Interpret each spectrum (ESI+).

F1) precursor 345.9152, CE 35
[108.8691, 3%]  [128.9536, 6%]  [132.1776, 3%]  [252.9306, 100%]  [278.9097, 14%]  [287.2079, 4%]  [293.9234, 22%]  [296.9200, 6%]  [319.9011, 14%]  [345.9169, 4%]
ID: Likely inorganic or metal-containing ion. tR 23.8 min.

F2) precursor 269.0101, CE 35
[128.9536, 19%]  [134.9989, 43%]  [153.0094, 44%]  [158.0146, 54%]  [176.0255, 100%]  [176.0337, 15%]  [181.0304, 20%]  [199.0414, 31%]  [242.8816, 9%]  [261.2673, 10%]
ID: Likely metal adduct ion. tR 23.6 min.

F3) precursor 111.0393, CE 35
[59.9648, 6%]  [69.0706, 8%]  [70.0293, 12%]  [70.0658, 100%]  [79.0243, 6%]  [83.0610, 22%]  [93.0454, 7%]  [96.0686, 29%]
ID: Unassigned. tR 23.7 min.

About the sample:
Instrument: Q Exactive
Preparation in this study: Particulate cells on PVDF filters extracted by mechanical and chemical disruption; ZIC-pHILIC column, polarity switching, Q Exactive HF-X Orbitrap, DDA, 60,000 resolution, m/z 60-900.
Run details: latitude and longitude as deposited: 48.15 N, 123.01 W; treatment: 13C7,15N-labelled homarine; material: marine particulate matter on filter; dose: 90 nM; method: HILIC positive mode DDA; time: 96 hours; setting: Puget Sound seawater, 8 m depth, summer
Study: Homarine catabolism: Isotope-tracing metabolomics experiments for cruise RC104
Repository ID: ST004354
